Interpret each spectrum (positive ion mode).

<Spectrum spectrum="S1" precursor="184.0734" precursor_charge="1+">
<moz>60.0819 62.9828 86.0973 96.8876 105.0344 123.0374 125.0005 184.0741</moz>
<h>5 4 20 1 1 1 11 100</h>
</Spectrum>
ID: By mass alone: 86.0973 C5H12N+. Observed at 15.8 min.

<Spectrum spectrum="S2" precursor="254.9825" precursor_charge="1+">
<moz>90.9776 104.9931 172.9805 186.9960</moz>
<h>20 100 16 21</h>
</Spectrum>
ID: Probably not a sample metabolite as such: salt cluster ion, C5H7O6Na4+. Observed at 15.8 min.

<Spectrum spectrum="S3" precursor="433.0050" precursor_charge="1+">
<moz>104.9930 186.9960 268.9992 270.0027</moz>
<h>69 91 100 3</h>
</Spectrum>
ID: Probably not a sample metabolite as such: salt cluster ion, C10H15O10Na6+. Observed at 15.8 min.

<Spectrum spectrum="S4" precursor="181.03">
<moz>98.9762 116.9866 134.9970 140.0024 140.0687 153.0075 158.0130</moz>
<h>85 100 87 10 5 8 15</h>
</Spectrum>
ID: Probably not a sample metabolite as such: calcium adduct ion, CaC9H10Na+. Observed at 15.8 min.

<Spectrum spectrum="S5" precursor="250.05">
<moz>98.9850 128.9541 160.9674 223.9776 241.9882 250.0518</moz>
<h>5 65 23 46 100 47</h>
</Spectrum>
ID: Reads as inorganic or metal-containing ion. Observed at 15.9 min.

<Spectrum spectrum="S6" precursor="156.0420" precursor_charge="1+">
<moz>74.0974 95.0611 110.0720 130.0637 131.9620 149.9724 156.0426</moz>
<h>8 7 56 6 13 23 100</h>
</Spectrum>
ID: No confident match or formula. Observed at 15.9 min.

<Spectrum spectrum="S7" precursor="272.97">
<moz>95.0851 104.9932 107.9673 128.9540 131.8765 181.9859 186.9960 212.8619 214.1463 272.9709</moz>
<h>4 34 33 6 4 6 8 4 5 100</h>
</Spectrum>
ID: Reads as inorganic or metal-containing ion. This scan alone may not settle the call. Observed at 15.9 min.

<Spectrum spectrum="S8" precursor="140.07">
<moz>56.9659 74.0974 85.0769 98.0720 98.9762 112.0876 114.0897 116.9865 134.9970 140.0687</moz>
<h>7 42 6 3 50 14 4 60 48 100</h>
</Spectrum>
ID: Unknown. Observed at 15.9 min.

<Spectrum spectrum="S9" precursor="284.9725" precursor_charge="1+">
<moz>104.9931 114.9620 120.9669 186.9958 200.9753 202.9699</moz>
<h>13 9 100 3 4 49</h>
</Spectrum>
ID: Reads as inorganic or metal-containing ion. Observed at 15.9 min.

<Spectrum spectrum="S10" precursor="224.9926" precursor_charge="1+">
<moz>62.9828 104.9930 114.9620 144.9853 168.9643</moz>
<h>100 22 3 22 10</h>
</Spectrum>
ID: Reads as inorganic or metal-containing ion. Observed at 15.9 min.

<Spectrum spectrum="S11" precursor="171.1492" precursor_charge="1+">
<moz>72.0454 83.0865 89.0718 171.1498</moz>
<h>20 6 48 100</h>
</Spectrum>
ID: By mass alone: 89.0718 C3H9N2O+, 83.0865 C6H11+, 72.0454 C3H6NO+. Observed at 16.0 min.

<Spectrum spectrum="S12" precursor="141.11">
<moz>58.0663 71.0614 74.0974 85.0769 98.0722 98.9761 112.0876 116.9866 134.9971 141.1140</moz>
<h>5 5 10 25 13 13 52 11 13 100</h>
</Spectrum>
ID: By mass alone: 74.0974 C4H12N+. Observed at 16.0 min.

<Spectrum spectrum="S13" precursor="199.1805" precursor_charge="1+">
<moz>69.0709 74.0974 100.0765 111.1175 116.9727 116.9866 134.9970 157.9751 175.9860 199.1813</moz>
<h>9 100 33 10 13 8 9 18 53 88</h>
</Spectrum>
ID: By mass alone: 111.1175 C8H15+, 100.0765 C5H10NO+, 74.0974 C4H12N+, 69.0709 C5H9+. Observed at 16.0 min.

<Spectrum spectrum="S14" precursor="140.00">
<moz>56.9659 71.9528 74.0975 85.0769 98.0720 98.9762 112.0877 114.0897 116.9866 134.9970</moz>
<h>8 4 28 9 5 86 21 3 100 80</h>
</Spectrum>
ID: Reads as inorganic or metal-containing ion. Observed at 16.0 min.

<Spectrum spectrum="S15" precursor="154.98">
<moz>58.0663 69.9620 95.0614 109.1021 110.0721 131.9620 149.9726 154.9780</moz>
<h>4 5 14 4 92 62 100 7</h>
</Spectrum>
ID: Reads as inorganic or metal-containing ion. This scan alone may not settle the call. Observed at 16.1 min.

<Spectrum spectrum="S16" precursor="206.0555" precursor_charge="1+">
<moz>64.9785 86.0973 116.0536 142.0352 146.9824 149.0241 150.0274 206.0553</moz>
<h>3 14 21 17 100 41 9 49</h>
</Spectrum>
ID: No confident match or formula. Observed at 16.1 min.

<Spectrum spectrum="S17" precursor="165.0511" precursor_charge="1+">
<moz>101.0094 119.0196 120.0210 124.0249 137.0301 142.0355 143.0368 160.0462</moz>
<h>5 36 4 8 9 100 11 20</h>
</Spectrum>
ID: Probably not a sample metabolite as such: magnesium adduct ion, MgC6H9N2O2+. Observed at 16.1 min.

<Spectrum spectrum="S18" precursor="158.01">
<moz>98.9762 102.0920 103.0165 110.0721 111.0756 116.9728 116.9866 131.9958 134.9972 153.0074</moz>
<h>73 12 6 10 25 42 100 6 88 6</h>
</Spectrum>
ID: Reads as inorganic or metal-containing ion. Observed at 16.1 min.

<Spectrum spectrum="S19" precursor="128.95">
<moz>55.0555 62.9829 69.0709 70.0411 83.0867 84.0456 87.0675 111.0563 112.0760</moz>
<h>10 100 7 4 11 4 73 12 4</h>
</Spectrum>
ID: No confident match or formula. Observed at 16.1 min.

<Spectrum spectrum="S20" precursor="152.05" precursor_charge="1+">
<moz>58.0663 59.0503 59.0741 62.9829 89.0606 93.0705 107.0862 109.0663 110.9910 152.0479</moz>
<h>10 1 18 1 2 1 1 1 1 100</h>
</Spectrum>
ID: By mass alone: 89.0606 C4H9O2+. Observed at 16.2 min.

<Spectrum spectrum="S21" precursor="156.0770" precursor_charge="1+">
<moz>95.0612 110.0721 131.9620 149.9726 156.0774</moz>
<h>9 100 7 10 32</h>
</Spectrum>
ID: By mass alone: 95.0612 C5H7N2+. Observed at 16.2 min.

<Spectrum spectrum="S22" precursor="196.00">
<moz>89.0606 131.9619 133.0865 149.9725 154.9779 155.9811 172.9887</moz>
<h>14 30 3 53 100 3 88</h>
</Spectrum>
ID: Reads as inorganic or metal-containing ion. Observed at 16.4 min.

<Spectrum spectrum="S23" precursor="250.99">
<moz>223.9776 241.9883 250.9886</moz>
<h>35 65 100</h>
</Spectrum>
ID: Reads as inorganic or metal-containing ion. Observed at 16.4 min.

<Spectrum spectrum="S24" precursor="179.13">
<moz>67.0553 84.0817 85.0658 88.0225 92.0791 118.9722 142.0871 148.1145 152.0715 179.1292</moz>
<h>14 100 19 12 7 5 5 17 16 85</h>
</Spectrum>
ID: By mass alone: 84.0817 C5H10N+. Often a marker: 84.0817 (lysine or pipecolate immonium); isomers are possible. Observed at 16.4 min.

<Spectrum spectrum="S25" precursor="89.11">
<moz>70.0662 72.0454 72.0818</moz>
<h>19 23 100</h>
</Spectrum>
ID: By mass alone: 72.0818 C4H10N+. Observed at 16.5 min.

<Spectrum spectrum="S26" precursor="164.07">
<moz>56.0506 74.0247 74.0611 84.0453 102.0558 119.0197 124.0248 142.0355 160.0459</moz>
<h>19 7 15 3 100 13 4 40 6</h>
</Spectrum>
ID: By mass alone: 102.0558 C4H8NO2+, 74.0611 C3H8NO+, 74.0247 C2H4NO2+. Observed at 16.5 min.

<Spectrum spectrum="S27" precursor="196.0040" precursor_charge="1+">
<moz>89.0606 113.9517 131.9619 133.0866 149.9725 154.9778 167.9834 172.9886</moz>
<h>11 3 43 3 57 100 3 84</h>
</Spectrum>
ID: Reads as inorganic or metal-containing ion. Observed at 16.6 min.

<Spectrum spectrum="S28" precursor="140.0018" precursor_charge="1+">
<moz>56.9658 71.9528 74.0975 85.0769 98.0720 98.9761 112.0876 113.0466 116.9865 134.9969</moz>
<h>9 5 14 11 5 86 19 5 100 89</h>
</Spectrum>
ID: Reads as inorganic or metal-containing ion. Observed at 16.6 min.

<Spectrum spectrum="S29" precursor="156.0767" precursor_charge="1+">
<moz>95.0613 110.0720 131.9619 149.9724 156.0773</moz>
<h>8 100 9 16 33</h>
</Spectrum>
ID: By mass alone: 95.0613 C5H7N2+. Observed at 16.6 min.

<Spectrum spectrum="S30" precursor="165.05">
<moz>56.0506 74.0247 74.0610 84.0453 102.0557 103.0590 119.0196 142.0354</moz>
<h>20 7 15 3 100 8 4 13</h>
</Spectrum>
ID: By mass alone: 102.0557 C4H8NO2+, 74.0247 C2H4NO2+. Observed at 16.6 min.

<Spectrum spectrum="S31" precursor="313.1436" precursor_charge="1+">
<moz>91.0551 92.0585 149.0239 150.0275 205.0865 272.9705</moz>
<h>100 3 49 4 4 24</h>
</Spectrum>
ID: By mass alone: 91.0551 C7H7+. Often a marker: 91.0551 (benzyl or tropylium); isomers are possible. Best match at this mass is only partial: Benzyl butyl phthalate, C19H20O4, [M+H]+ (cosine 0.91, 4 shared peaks). Observed at 16.6 min.

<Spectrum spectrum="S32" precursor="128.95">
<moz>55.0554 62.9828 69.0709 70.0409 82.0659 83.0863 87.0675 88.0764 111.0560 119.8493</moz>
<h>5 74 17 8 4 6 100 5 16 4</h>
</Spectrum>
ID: No confident match or formula. Observed at 16.7 min.

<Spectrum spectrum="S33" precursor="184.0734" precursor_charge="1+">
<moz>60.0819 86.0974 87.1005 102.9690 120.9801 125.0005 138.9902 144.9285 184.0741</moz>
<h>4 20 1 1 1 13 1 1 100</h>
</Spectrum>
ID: By mass alone: 86.0974 C5H12N+. Observed at 16.7 min.

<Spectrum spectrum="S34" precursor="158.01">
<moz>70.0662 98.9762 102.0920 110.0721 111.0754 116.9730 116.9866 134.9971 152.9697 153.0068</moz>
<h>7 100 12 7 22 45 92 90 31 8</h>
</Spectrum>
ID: Reads as inorganic or metal-containing ion. Observed at 16.7 min.

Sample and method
Species: Avena barbata
Mass spectrometer: Q Exactive
Preparation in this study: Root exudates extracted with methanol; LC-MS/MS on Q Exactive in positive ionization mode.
Setting: hydroponic culture
Extract: methanol
Time: 9 weeks
Method: positive mode, MS/MS, Q Exactive
Material: root exudate
Data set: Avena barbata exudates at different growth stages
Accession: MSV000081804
